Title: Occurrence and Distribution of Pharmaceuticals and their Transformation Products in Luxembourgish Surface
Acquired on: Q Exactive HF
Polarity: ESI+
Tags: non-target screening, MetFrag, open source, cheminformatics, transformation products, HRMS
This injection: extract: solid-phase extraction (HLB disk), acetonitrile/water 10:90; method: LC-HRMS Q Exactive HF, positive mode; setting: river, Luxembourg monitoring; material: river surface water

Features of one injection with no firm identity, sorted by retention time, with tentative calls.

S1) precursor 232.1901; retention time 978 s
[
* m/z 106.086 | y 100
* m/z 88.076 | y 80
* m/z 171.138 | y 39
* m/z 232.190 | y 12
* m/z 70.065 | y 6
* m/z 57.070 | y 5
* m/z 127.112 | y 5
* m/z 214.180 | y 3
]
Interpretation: [M+H]+ of C12H25NO3, probably N,N-bis(2-hydroxyethyl)octanamide, CCCCCCCC(=O)N(CCO)CCO. Estimated probability 0.78.
Fragment ions: 57.070 = C4H9+ (piece *CCCC); 70.065 = C4H8N+; 88.076 = C4H10NO+; 106.086 = C4H12NO2+ (piece *N(CCO)CCO); 127.112 = C8H15O+ (piece *C(=O)CCCCCCC); 171.138 = C10H19O2+ (C2H7NO lost); 232.190 = precursor
Candidates for C12H25NO3 [M+H]+, with the chance of each: 0.78 N,N-bis(2-hydroxyethyl)octanamide, CCCCCCCC(=O)N(CCO)CCO; 0.22 something else

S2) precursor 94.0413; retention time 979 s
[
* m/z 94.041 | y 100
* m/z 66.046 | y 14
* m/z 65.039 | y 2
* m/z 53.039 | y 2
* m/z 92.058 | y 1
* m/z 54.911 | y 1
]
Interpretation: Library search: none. Formula: undetermined. Mass differences fit CO to 66.046. Fragments with one fitting formula: 65.039 C5H5+, 53.039 C4H5+.

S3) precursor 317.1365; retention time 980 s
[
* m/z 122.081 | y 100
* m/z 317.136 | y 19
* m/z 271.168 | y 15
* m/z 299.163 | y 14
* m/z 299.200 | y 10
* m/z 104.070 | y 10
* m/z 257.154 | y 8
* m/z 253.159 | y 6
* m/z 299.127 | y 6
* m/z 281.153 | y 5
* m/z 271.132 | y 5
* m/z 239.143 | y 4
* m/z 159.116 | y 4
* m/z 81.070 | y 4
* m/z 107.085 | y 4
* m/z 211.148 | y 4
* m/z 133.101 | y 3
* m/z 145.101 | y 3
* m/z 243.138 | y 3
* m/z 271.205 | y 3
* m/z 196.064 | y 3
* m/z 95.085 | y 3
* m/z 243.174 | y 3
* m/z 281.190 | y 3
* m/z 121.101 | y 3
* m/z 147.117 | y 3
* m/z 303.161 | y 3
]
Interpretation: Ion formula probably C16H22NaO5+. This ion alone may not settle the call. Much of the strong signal is not assigned to this ion.

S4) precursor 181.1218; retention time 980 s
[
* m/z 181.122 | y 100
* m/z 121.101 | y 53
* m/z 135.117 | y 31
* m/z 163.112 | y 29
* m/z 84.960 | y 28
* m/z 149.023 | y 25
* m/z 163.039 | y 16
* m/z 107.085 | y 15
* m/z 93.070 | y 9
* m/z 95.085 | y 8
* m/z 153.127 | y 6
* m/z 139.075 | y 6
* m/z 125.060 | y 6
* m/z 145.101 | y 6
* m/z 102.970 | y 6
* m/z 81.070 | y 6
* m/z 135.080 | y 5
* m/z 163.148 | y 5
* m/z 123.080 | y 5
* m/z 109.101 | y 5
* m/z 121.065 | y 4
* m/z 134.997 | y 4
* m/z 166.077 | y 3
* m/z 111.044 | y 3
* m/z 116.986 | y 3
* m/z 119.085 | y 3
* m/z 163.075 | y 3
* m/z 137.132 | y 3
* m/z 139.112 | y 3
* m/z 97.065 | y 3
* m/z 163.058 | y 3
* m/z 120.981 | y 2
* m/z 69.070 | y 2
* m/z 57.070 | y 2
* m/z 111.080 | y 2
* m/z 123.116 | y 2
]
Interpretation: Ion C11H17O2+, likely [M+H]+ of C11H16O2; structure open. Estimated probability 0.75.
Fragment ions: 57.070 = C4H9+; 69.070 = C5H9+; 81.070 = C6H9+; 93.070 = C7H9+ (C4H8O2 lost); 95.085 = C7H11+ (C4H6O2 lost); 97.065 = C6H9O+ (C5H8O lost); 107.085 = C8H11+ (C3H6O2 lost); 109.101 = C8H13+ (C3H4O2 lost); 111.044 = C6H7O2+ (C5H10 lost); 111.080 = C7H11O+ (C4H6O lost); 119.085 = C9H11+ (C2H6O2 lost); 121.065 = C8H9O+ (C3H8O lost); 121.101 = C9H13+ (C2H4O2 lost); 123.080 = C8H11O+ (C3H6O lost); 125.060 = C7H9O2+ (C4H8 lost); 135.080 = C9H11O+ (C2H6O lost); 135.117 = C10H15+ (CH2O2 lost); 137.132 = C10H17+ (CO2 lost); 139.075 = C8H11O2+ (C3H6 lost); 139.112 = C9H15O+ (C2H2O lost); 145.101 = C11H13+ (2 H2O lost); 153.127 = C10H17O+ (CO lost); 163.112 = C11H15O+ (H2O lost); 181.122 = precursor
Candidates for C11H16O2 [M+H]+, with the chance of each: 0.23 Dihydroactinidiolide, CC1(C)CCCC2(C)OC(=O)C=C12; 0.77 something else

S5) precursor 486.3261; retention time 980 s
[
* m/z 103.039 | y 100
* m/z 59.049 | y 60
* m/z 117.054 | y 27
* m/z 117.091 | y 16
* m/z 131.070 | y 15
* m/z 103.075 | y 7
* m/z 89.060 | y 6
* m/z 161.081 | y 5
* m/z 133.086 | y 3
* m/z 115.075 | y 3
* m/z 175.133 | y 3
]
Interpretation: Ion C22H48NO10+, likely [M+NH4]+ of C22H44O10; structure open. Likely class: Carboxylic acids and derivatives. Estimated probability 0.88.
Fragment ions: 59.049 = C3H7O+; 89.060 = C4H9O2+; 103.039 = C4H7O3+; 103.075 = C5H11O2+; 117.054 = C5H9O3+; 117.091 = C6H13O2+; 131.070 = C6H11O3+; 161.081 = C7H13O4+
Candidates for C22H44O10 [M+NH4]+, with the chance of each: 0.22 COCCOCCOCCOCCOCCOCCOCCOCCC(=O)OC(C)(C)C; 0.07 CCOCCOCCOCCOCCOCCOCCOCCOCC(=O)OC(C)(C)C; 0.03 COCCOCCCOCCOCCOCCOCCOCCOCC(=O)OC(C)(C)C (in silico); 0.68 something else

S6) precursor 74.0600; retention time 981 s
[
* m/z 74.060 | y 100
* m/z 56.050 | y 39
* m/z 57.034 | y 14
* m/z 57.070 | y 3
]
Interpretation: Ion formula probably C3H8NO+. Estimated probability 0.89.
Fragment ions: 56.050 = C3H6N+ (H2O lost); 57.034 = C3H5O+ (NH3 lost); 74.060 = precursor
Candidates for C3H7NO [M+H]+, with the chance of each: 0.15 2-aminoprop-2-en-1-ol, C=C(N)CO; 0.11 N-Methylacetamide, CNC(C)=O; 0.09 Propanamide, CCC(N)=O; 0.08 3-aminoprop-2-en-1-ol, NC=CCO; 0.07 Aminoacetone, CC(=O)CN; 0.50 something else

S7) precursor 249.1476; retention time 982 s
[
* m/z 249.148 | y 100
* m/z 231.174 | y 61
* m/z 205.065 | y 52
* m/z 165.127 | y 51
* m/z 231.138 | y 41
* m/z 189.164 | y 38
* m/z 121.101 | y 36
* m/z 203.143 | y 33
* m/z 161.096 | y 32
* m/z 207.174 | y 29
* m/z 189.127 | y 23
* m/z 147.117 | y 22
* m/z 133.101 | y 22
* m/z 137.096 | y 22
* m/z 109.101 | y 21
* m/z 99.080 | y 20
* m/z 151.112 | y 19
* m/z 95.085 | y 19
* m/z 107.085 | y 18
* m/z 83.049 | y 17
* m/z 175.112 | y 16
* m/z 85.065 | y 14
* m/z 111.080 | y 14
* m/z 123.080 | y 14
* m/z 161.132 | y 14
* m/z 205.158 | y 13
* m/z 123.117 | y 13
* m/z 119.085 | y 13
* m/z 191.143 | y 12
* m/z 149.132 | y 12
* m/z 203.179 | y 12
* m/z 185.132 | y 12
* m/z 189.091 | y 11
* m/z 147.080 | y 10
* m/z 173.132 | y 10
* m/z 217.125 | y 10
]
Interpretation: Ion C15H21O3+, likely [M+H]+ of C15H20O3; structure open. Estimated probability 0.93.
Fragment ions: 83.049 = C5H7O+; 85.065 = C5H9O+; 95.085 = C7H11+; 99.080 = C6H11O+; 107.085 = C8H11+; 109.101 = C8H13+; 111.080 = C7H11O+; 119.085 = C9H11+; 121.101 = C9H13+; 123.080 = C8H11O+; 123.117 = C9H15+; 133.101 = C10H13+; 137.096 = C9H13O+; 147.080 = C10H11O+; 147.117 = C11H15+; 149.132 = C11H17+; 151.112 = C10H15O+ (C5H6O2 lost); 161.096 = C11H13O+ (C4H8O2 lost); 161.132 = C12H17+ (C3H4O3 lost); 165.127 = C11H17O+ (C4H4O2 lost); 173.132 = C13H17+ (C2H4O3 lost); 175.112 = C12H15O+ (C3H6O2 lost); 185.132 = C14H17+ (CH2O2 + H2O lost); 189.091 = C12H13O2+ (C3H8O lost); 189.127 = C13H17O+ (C2H4O2 lost); 191.143 = C13H19O+ (C2H2O2 lost); 203.143 = C14H19O+ (CH2O2 lost); 205.158 = C14H21O+ (CO2 lost); 231.138 = C15H19O2+ (H2O lost); 249.148 = precursor

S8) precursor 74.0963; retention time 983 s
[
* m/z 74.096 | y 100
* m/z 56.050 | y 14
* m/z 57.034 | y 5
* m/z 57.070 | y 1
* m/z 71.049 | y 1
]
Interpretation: Ion formula probably C4H12N+.

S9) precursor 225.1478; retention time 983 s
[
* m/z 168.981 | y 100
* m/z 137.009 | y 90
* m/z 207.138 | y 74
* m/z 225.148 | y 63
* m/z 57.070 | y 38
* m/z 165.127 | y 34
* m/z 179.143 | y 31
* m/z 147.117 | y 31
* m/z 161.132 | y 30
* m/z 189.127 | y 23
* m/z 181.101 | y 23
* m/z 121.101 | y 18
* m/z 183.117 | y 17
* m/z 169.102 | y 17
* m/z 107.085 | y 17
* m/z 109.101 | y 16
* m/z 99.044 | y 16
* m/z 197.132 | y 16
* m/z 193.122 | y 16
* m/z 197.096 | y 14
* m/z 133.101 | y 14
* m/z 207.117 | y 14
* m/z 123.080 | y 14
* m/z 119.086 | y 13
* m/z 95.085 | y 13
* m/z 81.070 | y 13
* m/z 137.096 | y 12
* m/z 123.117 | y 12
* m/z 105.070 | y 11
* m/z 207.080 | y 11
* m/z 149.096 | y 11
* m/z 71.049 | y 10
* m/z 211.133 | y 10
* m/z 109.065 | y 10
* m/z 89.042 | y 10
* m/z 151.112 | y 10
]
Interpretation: Ion formula probably C13H21O3+. Estimated probability 0.63.
Fragment ions: 57.070 = C4H9+; 71.049 = C4H7O+; 81.070 = C6H9+; 95.085 = C7H11+; 99.044 = C5H7O2+; 105.070 = C8H9+; 107.085 = C8H11+; 109.065 = C7H9O+; 109.101 = C8H13+; 119.086 = C9H11+; 121.101 = C9H13+; 123.080 = C8H11O+; 123.117 = C9H15+; 133.101 = C10H13+ (C3H8O3 lost); 137.096 = C9H13O+ (C4H8O2 lost); 147.117 = C11H15+ (C2H6O3 lost); 149.096 = C10H13O+ (C3H8O2 lost); 151.112 = C10H15O+ (C3H6O2 lost); 161.132 = C12H17+ (CH2O2 + H2O lost); 165.127 = C11H17O+ (C2H4O2 lost); 179.143 = C12H19O+ (CH2O2 lost); 189.127 = C13H17O+ (2 H2O lost); 193.122 = C12H17O2+ (CH4O lost); 207.138 = C13H19O2+ (H2O lost); 211.133 = C12H19O3+ (CH2 lost); 225.148 = precursor

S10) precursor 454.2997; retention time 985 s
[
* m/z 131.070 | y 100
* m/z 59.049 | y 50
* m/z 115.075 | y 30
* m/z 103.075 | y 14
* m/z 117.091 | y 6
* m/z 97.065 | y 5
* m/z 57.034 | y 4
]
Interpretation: Ion formula probably C21H44NO9+. Estimated probability 0.64.
Fragment ions: 59.049 = C3H7O+; 97.065 = C6H9O+; 103.075 = C5H11O2+; 115.075 = C6H11O2+; 117.091 = C6H13O2+; 131.070 = C6H11O3+

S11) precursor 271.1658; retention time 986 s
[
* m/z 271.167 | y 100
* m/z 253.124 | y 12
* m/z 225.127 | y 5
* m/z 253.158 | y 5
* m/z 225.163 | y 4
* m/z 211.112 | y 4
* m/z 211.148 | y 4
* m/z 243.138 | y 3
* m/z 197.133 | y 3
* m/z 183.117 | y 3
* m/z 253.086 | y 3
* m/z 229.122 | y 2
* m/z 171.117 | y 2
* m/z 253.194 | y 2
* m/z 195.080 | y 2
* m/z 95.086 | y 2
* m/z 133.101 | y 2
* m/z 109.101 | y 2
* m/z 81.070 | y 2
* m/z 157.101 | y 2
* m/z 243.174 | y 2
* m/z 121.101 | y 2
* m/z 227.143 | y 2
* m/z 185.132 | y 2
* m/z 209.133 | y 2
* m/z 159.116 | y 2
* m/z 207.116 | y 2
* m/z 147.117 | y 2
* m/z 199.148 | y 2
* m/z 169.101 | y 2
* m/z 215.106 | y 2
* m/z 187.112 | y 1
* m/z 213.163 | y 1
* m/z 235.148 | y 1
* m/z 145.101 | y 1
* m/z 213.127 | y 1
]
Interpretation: Composition C16H24NaO2+; not identified further. This ion alone may not settle the call.

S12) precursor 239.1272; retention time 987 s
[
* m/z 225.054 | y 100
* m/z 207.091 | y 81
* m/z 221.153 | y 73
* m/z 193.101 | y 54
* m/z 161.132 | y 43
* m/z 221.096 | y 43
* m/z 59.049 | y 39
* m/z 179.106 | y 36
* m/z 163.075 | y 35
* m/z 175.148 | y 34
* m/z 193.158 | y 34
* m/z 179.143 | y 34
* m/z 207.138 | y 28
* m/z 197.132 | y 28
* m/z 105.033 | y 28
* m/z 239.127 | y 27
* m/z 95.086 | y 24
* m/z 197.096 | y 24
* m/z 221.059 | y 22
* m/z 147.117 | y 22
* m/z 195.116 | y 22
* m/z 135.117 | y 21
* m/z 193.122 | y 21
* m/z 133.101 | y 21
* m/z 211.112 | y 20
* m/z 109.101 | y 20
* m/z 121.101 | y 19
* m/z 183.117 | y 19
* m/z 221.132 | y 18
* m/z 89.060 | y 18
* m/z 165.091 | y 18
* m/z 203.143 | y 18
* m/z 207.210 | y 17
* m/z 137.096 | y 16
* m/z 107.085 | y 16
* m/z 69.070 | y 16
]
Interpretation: Composition C13H19O4+; not identified further. A better scan would help confirm this.

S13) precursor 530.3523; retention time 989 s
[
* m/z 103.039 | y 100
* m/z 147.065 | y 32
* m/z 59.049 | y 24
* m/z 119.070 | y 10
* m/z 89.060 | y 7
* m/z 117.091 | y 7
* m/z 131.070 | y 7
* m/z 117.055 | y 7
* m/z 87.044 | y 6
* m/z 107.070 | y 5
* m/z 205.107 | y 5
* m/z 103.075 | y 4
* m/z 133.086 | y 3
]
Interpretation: Ion C24H52NO11+, likely [M+NH4]+ of C24H48O11; structure open. Likely class: Carboxylic acids and derivatives. A better scan would help confirm this. Estimated probability 0.91.
Fragment ions: 59.049 = C3H7O+; 87.044 = C4H7O2+; 89.060 = C4H9O2+; 103.039 = C4H7O3+; 107.070 = C4H11O3+; 117.055 = C5H9O3+; 117.091 = C6H13O2+; 119.070 = C5H11O3+; 131.070 = C6H11O3+; 147.065 = C6H11O4+; 205.107 = C9H17O5+
Candidates for C24H48O11 [M+NH4]+, with the chance of each: 0.17 CCOCCOCCOCCOCCOCCOCCOCCOCCOCC(=O)OC(C)(C)C; 0.03 COCCOCCOCCOCCOCCOCCOCCOCCOCCC(=O)OC(C)(C)C; 0.80 something else

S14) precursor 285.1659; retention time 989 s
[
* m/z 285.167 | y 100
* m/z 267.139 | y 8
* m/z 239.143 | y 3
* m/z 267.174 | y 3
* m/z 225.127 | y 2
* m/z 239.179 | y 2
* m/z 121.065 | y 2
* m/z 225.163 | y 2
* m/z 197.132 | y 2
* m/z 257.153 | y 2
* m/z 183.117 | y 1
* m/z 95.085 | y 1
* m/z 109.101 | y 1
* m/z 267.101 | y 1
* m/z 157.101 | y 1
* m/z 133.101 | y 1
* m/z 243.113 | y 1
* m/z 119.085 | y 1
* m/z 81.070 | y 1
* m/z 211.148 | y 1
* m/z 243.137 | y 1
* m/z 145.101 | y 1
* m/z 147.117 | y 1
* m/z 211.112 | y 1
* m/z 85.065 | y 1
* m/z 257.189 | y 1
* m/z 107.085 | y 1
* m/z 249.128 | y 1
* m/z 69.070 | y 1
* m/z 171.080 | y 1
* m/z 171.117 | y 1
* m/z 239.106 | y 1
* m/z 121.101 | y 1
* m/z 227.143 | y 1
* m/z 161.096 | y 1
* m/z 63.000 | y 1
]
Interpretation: Likely calcium adduct ion: CaC13H29N2S+. Estimated probability 0.51.

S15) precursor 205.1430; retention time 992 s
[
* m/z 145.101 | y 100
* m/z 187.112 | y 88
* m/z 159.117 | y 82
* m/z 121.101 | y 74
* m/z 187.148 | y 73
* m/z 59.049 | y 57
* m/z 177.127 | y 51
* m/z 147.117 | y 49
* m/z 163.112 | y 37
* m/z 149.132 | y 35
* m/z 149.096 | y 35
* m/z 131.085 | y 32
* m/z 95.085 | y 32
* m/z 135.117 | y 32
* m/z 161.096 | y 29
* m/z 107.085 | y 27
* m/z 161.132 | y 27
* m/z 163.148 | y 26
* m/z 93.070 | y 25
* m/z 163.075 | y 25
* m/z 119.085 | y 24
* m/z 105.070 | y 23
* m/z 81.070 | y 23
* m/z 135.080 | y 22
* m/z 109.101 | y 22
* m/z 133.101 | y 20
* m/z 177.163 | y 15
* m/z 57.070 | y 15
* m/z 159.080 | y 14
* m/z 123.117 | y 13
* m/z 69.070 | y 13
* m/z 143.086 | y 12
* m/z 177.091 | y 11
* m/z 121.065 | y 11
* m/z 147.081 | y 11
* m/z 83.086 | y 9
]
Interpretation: Ion formula probably C10H21O4+. The call may need more than this one scan.

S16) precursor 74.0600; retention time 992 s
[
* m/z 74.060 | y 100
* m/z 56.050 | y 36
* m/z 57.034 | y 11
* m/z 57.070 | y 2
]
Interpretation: Ion formula probably C3H8NO+. Estimated probability 0.89.
Fragment ions: 56.050 = C3H6N+ (H2O lost); 57.034 = C3H5O+ (NH3 lost); 74.060 = precursor
Candidates for C3H7NO [M+H]+, with the chance of each: 0.15 2-aminoprop-2-en-1-ol, C=C(N)CO; 0.11 N-Methylacetamide, CNC(C)=O; 0.09 Propanamide, CCC(N)=O; 0.08 3-aminoprop-2-en-1-ol, NC=CCO; 0.07 Aminoacetone, CC(=O)CN; 0.50 something else
